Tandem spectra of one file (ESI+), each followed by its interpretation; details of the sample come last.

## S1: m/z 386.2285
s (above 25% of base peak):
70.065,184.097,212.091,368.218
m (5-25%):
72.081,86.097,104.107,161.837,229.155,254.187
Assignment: Best ion formula, uncertain: C18H32N3O6+. Elutes at 154 s.
Fragment ions: 70.065 = C4H8N+ | 72.081 = C4H10N+ | 86.097 = C5H12N+ | 104.107 = C5H14NO+ | 184.097 = C9H14NO3+ | 229.155 = C11H21N2O3+ | 254.187 = C13H24N3O2+ | 368.218 = C18H30N3O5+ (H2O lost)

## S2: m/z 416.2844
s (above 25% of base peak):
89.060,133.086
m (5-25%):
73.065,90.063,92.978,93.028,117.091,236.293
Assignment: Likely 3,6,9,12,15,18,21,24-octaoxahexacosan-1-ol, CCOCCOCCOCCOCCOCCOCCOCCOCCO (C18H38O9, [M+NH4]+). Elutes at 186 s.
Possible structures for C18H38O9 [M+NH4]+ (probability): 3,6,9,12,15,18,21,24-octaoxahexacosan-1-ol, CCOCCOCCOCCOCCOCCOCCOCCOCCO: 71% | none of these: 29%
Fragment ions: 73.065 = C4H9O+ from *CCOCC | 89.060 = C4H9O2+ | 117.091 = C6H13O2+ from *CCOCCOCC | 133.086 = C6H13O3+

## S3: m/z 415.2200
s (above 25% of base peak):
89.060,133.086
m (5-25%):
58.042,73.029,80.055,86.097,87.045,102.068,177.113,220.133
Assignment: Best ion formula, uncertain: C21H32N2NaO5+. Another ion of the same compound would help confirm this. Elutes at 200 s.
Fragment ions: 73.029 = C3H5O2+ | 86.097 = C5H12N+ | 87.045 = C4H7O2+ | 220.133 = C13H18NO2+

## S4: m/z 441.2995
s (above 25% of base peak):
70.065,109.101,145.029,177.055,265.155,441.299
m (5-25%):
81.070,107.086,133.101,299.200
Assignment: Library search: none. No confident formula. Small ions: 133.101 C10H13+, 109.101 C8H13+, 107.086 C8H11+, 81.070 C6H9+, 70.065 C4H8N+. Elutes at 221 s.

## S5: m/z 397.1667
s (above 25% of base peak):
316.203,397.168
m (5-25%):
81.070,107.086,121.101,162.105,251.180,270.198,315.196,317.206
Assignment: Best ion formula, uncertain: C20H29O6S+. Another ion of the same compound would help confirm this. Elutes at 224 s.
Fragment ions: 81.070 = C6H9+ | 107.086 = C8H11+ | 121.101 = C9H13+ | 251.180 = C19H23+ | 315.196 = C20H27O3+ (H2O3S lost) | 316.203 = C20H28O3+• | 397.168 = precursor

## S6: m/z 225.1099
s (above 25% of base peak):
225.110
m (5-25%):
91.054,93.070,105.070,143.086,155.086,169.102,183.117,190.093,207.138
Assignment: Best ion formula, uncertain: C10H18NaO4+. Another ion of the same compound would help confirm this. Elutes at 248 s.

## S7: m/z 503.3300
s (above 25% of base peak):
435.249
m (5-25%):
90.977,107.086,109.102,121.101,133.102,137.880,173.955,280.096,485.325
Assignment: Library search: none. No confident formula. Small ions: 133.102 C10H13+, 121.101 C9H13+, 109.102 C8H13+, 107.086 C8H11+. Elutes at 314 s.

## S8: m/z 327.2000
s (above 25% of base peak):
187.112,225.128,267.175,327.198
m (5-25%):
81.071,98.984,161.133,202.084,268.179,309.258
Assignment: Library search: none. No confident formula. Small ions: 161.133 C12H17+, 81.071 C6H9+. Elutes at 315 s.

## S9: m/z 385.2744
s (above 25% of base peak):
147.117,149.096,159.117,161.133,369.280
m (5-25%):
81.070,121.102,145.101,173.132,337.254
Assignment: The ion is C25H37O3+. Elutes at 316 s.
Possible structures for C25H38O4 [M+H-H2O]+ (probability): COC(=O)CCC(C)C1CCC2C3C(=O)CC4C5OC5CCC4(C)C3CCC12C: 6% | 5beta-Cholanic acid 3,7-dione methyl ester, COC(=O)CCC(C)C1CCC2C3C(=O)CC4CC(=O)CCC4(C)C3CCC12C: 5% | Methyl 3,6-dioxo-5beta-cholan-24-oate, COC(=O)CCC(C)C1CCC2C3CC(=O)C4CC(=O)CCC4(C)C3CCC12C: 4% | none of these: 85%
Fragment ions: 81.070 = C6H9+ | 121.102 = C9H13+ | 145.101 = C11H13+ | 147.117 = C11H15+ | 149.096 = C10H13O+ | 159.117 = C12H15+ | 161.133 = C12H17+ | 173.132 = C13H17+ | 337.254 = C24H33O+ (CH4O2 lost)

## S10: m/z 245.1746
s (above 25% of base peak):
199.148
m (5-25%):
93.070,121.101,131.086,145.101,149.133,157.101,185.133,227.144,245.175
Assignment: Best ion formula, uncertain: C13H25O4+. Much of the strong signal is not assigned to this ion. Elutes at 326 s.

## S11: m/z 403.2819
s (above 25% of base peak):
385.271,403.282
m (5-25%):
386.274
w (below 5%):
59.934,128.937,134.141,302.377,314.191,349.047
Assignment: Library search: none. Formula candidates: C23H40NaO4+, score 0.20. Mass differences fit H2O to 385.271. Elutes at 479 s.

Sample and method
Species: Rattus norvegicus
MS platform: Q Exactive
Preparation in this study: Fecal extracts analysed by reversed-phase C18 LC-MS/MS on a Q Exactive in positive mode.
Run details: treatment: prebiotic diet; material: feces; setting: chronic disruption of rhythms
Study: ONR Primary - Rat - fecal
